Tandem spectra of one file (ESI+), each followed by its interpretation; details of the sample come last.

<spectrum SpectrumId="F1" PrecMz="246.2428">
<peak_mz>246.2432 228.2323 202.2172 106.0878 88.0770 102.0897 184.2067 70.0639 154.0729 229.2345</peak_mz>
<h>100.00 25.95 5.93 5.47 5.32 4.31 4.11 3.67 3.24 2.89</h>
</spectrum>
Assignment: The ion is C14H32NO2+. This scan alone may not settle the call. Observed at 5.1 min.

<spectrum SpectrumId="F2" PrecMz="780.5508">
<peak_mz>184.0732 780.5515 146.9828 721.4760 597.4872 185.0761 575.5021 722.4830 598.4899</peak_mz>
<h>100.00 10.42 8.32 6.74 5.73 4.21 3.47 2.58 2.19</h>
<assignment>"" "C42H80NNaO8P+ (precursor)" "C4H4O4P+" "C39H71NaO8P+" "C39H65O4+" "" "" "" ""</assignment>
</spectrum>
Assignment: Best ion formula, uncertain: C42H80NNaO8P+. Observed at 8.2 min.

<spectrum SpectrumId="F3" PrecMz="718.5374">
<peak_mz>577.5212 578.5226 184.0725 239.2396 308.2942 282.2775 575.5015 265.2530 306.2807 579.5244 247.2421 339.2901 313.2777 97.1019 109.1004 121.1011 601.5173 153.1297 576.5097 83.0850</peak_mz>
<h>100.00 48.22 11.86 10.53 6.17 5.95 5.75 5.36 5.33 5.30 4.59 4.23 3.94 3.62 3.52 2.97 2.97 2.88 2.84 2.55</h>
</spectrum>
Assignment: The ion is C39H77NO8P+. Observed at 8.2 min.

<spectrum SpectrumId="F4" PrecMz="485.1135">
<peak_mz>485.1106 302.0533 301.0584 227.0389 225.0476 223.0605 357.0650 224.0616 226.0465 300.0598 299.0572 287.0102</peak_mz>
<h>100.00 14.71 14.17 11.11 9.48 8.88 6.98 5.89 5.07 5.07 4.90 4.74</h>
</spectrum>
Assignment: Best ion formula, uncertain: C23H21F3N2NaO3S+. This ion alone may not settle the call. Observed at 8.3 min.

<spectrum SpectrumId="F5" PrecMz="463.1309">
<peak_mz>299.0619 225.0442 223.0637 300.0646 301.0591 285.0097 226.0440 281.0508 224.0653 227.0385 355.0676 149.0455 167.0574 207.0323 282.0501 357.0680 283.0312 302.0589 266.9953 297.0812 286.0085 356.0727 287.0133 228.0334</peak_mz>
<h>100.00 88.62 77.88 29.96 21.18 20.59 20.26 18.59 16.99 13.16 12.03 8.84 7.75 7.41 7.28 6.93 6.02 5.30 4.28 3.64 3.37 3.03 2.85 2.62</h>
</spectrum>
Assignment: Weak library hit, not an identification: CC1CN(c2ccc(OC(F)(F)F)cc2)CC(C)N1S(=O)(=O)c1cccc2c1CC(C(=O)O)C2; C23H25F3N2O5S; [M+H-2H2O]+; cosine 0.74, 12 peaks. Observed at 8.3 min.

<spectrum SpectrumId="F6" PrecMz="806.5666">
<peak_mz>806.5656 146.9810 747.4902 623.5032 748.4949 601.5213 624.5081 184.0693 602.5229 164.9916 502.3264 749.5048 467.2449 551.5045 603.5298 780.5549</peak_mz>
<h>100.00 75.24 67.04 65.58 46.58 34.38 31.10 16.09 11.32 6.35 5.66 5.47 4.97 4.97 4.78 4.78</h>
<assignment>"C44H82NNaO8P+ (precursor)" "C2H5NaO4P+" "C41H73NaO8P+" "C41H67O4+" "C41H74NaO8P+•" "C42H67NO+•" "" "" "" "C2H7NaO5P+" "" "C41H75NaO8P+" "" "" "" ""</assignment>
</spectrum>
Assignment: Best ion formula, uncertain: C44H82NNaO8P+. Likely class: Glycerophospholipids. Observed at 8.3 min.

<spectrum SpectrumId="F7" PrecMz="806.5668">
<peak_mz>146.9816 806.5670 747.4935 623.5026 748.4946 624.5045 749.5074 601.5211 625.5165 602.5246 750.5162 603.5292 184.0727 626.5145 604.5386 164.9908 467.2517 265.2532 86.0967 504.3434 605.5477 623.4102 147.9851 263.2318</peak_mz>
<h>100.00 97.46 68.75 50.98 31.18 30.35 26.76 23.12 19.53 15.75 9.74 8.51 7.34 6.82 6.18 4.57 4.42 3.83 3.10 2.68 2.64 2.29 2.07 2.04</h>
<assignment>"C2H5NaO4P+" "C44H82NNaO8P+ (precursor)" "C41H73NaO8P+" "" "" "C35H72NNaO4P+" "C41H75NaO8P+" "C42H67NO+•" "" "" "" "" "" "C40H68NO4+" "" "C2H7NaO5P+" "" "" "" "" "" "" "" ""</assignment>
</spectrum>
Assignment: Best ion formula, uncertain: C44H82NNaO8P+. Likely class: Glycerophospholipids. Observed at 8.9 min.

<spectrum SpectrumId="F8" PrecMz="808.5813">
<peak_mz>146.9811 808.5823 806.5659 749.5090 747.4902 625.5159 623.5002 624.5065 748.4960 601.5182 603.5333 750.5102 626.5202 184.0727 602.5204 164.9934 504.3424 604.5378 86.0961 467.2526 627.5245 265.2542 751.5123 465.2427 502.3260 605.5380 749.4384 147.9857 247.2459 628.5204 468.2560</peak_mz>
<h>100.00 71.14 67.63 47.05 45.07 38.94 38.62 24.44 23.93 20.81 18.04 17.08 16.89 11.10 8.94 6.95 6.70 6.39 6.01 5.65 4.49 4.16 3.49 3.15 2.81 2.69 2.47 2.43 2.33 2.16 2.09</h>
<assignment>"C2H5NaO4P+" "C44H84NNaO8P+ (precursor)" "" "C41H75NaO8P+" "" "" "" "" "" "C39H69O4+" "" "" "" "" "" "" "" "" "C5H12N+" "C23H41NaO6P+" "" "" "" "" "" "" "" "" "" "" ""</assignment>
</spectrum>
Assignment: Best ion formula, uncertain: C44H84NNaO8P+. Likely class: Glycerophospholipids. Observed at 9.2 min.

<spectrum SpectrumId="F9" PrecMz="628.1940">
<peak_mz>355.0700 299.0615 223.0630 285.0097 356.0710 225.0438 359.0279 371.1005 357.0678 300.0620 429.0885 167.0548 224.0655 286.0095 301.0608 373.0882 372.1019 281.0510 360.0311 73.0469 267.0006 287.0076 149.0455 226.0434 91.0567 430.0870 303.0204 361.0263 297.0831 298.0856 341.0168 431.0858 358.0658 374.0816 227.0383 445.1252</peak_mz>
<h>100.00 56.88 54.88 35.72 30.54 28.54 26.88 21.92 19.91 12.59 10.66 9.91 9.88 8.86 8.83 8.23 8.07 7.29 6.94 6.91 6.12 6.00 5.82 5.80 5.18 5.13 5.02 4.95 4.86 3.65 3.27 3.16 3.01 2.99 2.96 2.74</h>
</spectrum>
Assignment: Reads as siloxane background ion. Observed at 9.5 min.

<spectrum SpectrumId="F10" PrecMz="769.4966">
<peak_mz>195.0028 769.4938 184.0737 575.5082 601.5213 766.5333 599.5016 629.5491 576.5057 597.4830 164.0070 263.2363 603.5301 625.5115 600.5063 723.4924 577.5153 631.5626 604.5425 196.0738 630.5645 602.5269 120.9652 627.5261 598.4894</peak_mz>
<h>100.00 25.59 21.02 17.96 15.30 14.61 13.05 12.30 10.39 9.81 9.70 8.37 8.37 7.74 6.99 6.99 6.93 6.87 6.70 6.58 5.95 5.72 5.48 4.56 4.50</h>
<assignment>"C3H9NaO6P+" "C40H75NaO10P+ (precursor)" "" "" "" "" "" "C39H74NaO4+" "" "" "" "C18H31O+" "" "" "" "C39H73NaO8P+" "" "" "" "" "" "" "" "" ""</assignment>
</spectrum>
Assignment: C40H75NaO10P+; most likely C40H75O10P as [M+Na]+. No structure assigned. Likely class: Glycerophospholipids. This scan alone may not settle the call. Observed at 9.9 min.

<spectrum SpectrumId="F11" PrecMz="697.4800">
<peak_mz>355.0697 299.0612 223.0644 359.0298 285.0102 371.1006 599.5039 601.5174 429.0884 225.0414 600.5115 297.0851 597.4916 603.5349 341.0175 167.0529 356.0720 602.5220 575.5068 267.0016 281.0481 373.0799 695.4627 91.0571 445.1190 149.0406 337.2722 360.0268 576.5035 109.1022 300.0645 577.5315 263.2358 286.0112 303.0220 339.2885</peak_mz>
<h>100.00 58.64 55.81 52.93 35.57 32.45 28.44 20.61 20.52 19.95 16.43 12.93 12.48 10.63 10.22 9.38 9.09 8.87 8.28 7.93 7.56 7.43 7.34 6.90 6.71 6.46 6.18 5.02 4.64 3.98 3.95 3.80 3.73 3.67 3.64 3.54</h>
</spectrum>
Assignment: Reads as siloxane background ion. Observed at 10.0 min.

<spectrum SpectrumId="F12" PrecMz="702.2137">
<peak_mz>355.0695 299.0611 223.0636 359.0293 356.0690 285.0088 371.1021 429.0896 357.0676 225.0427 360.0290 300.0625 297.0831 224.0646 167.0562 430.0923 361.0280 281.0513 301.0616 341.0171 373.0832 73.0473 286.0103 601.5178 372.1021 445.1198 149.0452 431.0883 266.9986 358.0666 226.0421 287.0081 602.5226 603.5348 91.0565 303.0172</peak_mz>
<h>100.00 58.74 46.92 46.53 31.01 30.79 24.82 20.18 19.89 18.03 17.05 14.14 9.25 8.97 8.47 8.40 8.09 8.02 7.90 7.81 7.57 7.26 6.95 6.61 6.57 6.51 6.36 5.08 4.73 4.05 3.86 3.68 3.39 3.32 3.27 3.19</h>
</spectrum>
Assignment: Reads as siloxane background ion. Observed at 10.0 min.

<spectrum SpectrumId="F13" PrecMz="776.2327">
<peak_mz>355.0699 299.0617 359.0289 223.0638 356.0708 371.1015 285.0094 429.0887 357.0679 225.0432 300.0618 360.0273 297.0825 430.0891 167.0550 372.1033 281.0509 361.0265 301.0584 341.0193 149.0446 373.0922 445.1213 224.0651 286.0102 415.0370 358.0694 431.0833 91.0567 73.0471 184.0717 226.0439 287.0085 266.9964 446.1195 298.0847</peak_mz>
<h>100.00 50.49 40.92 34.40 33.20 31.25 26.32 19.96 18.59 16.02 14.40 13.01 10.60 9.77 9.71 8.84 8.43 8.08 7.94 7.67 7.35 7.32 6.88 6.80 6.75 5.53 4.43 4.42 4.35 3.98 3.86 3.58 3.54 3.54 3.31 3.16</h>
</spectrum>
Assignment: Reads as siloxane background ion. Observed at 10.5 min.

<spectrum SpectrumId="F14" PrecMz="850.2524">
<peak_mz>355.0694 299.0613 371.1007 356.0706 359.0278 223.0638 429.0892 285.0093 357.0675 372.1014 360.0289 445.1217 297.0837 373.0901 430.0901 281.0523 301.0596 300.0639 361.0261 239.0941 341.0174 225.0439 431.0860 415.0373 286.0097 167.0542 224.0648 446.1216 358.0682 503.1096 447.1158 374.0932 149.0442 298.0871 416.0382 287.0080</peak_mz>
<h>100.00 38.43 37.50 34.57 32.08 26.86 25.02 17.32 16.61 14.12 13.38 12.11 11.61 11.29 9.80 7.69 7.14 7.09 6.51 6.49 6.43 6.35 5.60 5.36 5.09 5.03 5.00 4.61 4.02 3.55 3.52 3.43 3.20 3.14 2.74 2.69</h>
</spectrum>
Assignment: Reads as siloxane background ion. Observed at 10.9 min.

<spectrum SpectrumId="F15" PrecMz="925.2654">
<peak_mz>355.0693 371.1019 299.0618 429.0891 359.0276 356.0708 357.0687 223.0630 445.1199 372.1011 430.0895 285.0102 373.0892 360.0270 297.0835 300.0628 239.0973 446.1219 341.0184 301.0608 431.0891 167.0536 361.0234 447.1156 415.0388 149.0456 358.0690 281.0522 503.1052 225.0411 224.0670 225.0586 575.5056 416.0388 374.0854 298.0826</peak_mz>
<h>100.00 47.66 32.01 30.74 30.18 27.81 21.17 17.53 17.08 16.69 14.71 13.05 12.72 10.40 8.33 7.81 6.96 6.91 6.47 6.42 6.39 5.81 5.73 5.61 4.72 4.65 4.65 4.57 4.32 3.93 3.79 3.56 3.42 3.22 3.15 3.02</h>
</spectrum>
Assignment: Reads as siloxane background ion. Observed at 11.4 min.

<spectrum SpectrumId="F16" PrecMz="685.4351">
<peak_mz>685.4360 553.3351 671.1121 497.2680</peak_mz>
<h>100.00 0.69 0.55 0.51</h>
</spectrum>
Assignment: Best ion formula, uncertain: C42H63NaO4P+. This ion alone may not settle the call. Observed at 11.7 min.

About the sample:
Mass spectrometer: maXis
Run type: blank
Method: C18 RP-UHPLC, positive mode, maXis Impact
Project: GFOP - Food - Plate23 candy complex
